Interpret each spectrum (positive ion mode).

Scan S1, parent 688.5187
strong (>30%): 89.059 [C4H9O2+] 133.085 [C6H13O3+]
medium (5-30%): 57.070 [C4H9+] 71.085 [C5H11+] 73.065 [C4H9O+] 85.101 [C6H13+] 87.043 [C4H7O2+] 107.070 [C4H11O3+] 117.091 [C6H13O2+] 177.111 [C8H17O4+]
weak (<5%): 99.116 111.116 [C8H15+] 130.086 131.069 [C6H11O3+]
Best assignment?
Tentatively CCCCCCCCCCCCOCCOCCOCCOCCOCCOCCOCCOCCOCCOCCOCCO or a related isomer (C34H70O12, [M+NH4]+). Likely class: Organooxygen compounds. Confidence 0.56. It comes off at 623 s.
Possible structures for C34H70O12 [M+NH4]+ (probability): CCCCCCCCCCCCOCCOCCOCCOCCOCCOCCOCCOCCOCCOCCOCCO (0.56) | not listed (0.44)

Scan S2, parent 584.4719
strong (>30%): 59.049 [C3H7O+] 89.059 [C4H9O2+] 101.096 [C6H13O+] 117.091 [C6H13O2+]
medium (5-30%): 71.085 [C5H11+] 83.085 [C6H11+] 133.085 [C6H13O3+] 159.137 [C9H19O2+] 175.132 [C9H19O3+] 177.111 [C8H17O4+] 233.179
weak (<5%): 60.052 85.100 [C6H13+] 118.094
What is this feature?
Ion formula probably C30H66NO9+. Confidence 0.51. It comes off at 637 s.

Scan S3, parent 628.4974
strong (>30%): 89.059 [C4H9O2+] 133.086 [C6H13O3+]
medium (5-30%): 57.070 [C4H9+] 71.085 [C5H11+] 73.064 [C4H9O+] 85.101 [C6H13+] 87.044 [C4H7O2+] 97.101 [C7H13+] 107.070 [C4H11O3+] 117.091 [C6H13O2+] 177.112 [C8H17O4+]
weak (<5%): 99.116 111.116 130.086
Best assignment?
Likely formula C32H66O10 ([M+NH4]+, ion C32H70NO10+). Likely class: Organooxygen compounds. Confidence 0.98. It comes off at 639 s.
Possible structures for C32H66O10 [M+NH4]+ (probability): CCCCCCCCCCCCCCOCCOCCOCCOCCOCCOCCOCCOCCOCCO (0.30) | not listed (0.70)

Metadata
Source given for the study: environmental samples
Instrument: LTQ Orbitrap Elite
Material: sea spray aerosol on filter
Project: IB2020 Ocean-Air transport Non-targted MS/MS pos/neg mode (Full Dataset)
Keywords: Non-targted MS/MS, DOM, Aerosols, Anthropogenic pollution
